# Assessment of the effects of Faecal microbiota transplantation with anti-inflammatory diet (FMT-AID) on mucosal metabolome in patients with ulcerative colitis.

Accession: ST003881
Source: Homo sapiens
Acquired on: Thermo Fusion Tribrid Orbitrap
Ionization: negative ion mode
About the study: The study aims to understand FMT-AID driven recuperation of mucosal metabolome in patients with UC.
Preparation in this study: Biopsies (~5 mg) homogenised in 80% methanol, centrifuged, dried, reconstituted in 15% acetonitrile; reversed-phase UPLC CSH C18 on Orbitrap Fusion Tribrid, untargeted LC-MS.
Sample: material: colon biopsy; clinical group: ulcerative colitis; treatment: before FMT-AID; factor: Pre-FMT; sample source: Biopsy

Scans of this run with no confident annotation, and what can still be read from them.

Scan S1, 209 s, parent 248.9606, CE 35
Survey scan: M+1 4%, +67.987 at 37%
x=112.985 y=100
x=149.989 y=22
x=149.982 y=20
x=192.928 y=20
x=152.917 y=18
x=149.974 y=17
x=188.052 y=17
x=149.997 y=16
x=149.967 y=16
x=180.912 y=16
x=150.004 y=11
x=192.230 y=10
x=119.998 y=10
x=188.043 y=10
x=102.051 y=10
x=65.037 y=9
Likely inorganic or metal-containing ion. (p = 0.80)

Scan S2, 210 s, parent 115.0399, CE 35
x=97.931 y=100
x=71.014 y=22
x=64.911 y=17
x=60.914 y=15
Ion formula C5H7O3-; adduct and structure open. This scan alone may not settle the call. Much of the strong signal is not assigned to this ion. The spectrum may be mixed.

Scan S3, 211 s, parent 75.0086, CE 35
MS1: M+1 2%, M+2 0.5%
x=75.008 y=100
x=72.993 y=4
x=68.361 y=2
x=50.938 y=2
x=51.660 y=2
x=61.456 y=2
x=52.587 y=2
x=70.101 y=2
Tentative composition C2H3O3-. Possibly formed in the source.

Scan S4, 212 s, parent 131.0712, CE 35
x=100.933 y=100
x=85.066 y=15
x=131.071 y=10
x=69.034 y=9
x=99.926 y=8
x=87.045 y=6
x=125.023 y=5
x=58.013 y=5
Likely inorganic or metal-containing ion. (p = 0.80) The spectrum may be mixed.

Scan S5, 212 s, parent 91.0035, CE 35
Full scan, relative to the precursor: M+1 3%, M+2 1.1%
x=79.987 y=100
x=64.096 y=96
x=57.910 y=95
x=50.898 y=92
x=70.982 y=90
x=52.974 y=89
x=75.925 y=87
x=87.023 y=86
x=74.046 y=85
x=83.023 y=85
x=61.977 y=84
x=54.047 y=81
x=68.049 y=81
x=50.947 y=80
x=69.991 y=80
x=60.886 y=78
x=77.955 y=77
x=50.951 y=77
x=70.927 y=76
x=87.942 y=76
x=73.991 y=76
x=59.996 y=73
Likely inorganic or metal-containing ion. (p = 0.65)

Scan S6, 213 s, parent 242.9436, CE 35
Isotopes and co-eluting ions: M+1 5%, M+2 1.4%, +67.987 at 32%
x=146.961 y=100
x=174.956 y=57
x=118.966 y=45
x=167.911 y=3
Likely inorganic or metal-containing ion. This scan alone may not settle the call. (p = 0.78)

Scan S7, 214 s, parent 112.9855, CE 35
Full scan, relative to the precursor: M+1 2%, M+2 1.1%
x=68.995 y=100 CF3- loss of CO2
x=69.034 y=10
x=84.990 y=6 CF3O- loss of CO
x=69.339 y=4
x=94.427 y=3
[M-H]- of C2HF3O2, probably Trifluoroacetic acid, O=C(O)C(F)(F)F. Likely class: Carboxylic acids and derivatives. (p = 0.81).
Chance of each structure for C2HF3O2 [M-H]-: Trifluoroacetic acid, O=C(O)C(F)(F)F, p=0.81; something else, p=0.19

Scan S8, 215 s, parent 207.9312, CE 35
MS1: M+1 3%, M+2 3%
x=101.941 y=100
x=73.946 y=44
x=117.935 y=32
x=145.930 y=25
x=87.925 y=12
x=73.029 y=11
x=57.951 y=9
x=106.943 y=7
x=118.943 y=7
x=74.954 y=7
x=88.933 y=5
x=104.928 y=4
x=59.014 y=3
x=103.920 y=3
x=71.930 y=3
Likely inorganic or metal-containing ion. (p = 0.80)

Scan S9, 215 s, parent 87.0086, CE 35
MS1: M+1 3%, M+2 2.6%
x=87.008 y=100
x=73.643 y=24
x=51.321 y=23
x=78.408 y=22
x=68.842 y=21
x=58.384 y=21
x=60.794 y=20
Ion formula C3H3O3-; adduct and structure open. Possibly formed in the source. Much of the strong signal is not assigned to this ion.

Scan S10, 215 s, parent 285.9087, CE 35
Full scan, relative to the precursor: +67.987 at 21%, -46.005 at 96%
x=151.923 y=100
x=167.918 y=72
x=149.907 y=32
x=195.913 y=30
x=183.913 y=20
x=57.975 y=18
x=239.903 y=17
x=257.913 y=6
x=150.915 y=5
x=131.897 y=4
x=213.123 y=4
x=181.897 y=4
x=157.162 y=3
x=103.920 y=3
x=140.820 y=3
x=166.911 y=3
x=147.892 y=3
Likely inorganic or metal-containing ion. (p = 0.80)

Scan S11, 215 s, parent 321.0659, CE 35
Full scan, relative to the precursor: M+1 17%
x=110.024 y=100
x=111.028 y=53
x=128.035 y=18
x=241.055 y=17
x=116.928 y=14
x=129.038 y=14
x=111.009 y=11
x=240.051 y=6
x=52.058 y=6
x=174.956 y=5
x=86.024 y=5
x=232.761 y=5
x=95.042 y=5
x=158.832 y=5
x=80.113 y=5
Likely formula C11H15NO10 ([M-H]-, ion C11H14NO10-). Likely class: Carboxylic acids and derivatives. What was isolated is the M+1 isotope of that ion. (p = 0.93)

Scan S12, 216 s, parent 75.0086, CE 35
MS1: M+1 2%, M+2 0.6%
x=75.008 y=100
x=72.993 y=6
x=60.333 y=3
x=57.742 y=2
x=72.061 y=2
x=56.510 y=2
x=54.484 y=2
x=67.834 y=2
Ion formula C2H3O3-; adduct and structure open. This scan alone may not settle the call.

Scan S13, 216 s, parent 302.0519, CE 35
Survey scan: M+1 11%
x=110.025 y=100 C5H4NO2- loss of C6H8O7
x=128.035 y=28 C5H6NO3- loss of C6H6O6
x=101.941 y=27
x=240.052 y=16 C10H10NO6- loss of CH2O3
x=170.079 y=13
x=145.931 y=13
x=296.964 y=13
x=179.003 y=11
x=110.999 y=10
x=64.018 y=10 C4H2N-
x=72.947 y=10
x=53.912 y=10
x=68.880 y=10
x=60.971 y=10
x=77.999 y=10 C4NO-
Likely formula C11H15NO10 ([M-H-H2O]-, ion C11H12NO9-). Likely class: Carboxylic acids and derivatives. Another ion of the same compound would help confirm this. (p = 0.88)

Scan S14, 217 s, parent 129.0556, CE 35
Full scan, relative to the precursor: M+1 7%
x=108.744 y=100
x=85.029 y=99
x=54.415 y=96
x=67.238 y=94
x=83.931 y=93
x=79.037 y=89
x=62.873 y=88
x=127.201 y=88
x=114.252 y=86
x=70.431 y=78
Tentative composition C6H9O3-. Much of the strong signal is not assigned to this ion.

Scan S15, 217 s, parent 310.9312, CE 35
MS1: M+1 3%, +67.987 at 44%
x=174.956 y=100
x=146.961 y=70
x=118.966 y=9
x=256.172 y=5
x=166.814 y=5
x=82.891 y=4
Likely inorganic or metal-containing ion. (p = 0.80)

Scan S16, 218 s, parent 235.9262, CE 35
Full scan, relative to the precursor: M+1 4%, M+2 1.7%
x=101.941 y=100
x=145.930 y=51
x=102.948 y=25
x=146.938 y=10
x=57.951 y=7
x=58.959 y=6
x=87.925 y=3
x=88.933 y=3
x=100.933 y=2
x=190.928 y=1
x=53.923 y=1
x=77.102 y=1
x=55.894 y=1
Likely inorganic or metal-containing ion. (p = 0.80)

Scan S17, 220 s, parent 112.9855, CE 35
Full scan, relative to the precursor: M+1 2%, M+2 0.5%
x=68.995 y=100 CF3- loss of CO2
x=84.990 y=11 CF3O- loss of CO
x=69.034 y=8
x=70.589 y=4
x=75.847 y=4
x=53.314 y=3
x=63.192 y=3
x=69.859 y=3
x=82.295 y=3
x=63.321 y=3
x=69.855 y=3
[M-H]- of C2HF3O2, probably Trifluoroacetic acid, O=C(O)C(F)(F)F. Likely class: Carboxylic acids and derivatives. (p = 0.81).
Chance of each structure for C2HF3O2 [M-H]-: Trifluoroacetic acid, O=C(O)C(F)(F)F, p=0.81; something else, p=0.19

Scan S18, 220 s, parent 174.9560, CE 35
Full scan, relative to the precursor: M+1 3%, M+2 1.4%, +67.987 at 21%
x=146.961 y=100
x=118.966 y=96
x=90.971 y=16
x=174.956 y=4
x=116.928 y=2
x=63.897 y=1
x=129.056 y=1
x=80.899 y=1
Probably not a sample metabolite as such: calcium adduct ion, CaC3H3O6-. (p = 0.89)

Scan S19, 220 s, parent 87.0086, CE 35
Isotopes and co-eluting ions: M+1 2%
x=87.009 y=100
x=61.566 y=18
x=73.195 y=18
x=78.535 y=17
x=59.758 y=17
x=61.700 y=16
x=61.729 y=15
Ion formula C3H3O3-; adduct and structure open. Possibly formed in the source. Much of the strong signal is not assigned to this ion.

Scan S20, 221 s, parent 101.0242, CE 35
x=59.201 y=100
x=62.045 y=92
Ion formula C4H5O3-; adduct and structure open. This scan alone may not settle the call. Much of the strong signal is not assigned to this ion. The spectrum may be mixed.

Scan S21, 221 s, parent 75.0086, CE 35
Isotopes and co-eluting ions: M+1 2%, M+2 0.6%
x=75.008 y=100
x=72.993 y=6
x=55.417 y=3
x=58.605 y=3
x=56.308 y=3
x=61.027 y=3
Ion formula C2H3O3-; adduct and structure open. This scan alone may not settle the call.

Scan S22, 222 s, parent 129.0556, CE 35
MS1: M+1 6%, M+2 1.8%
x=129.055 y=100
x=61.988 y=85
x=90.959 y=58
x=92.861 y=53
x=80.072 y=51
Tentative composition C6H9O3-. This scan alone may not settle the call. Much of the strong signal is not assigned to this ion.
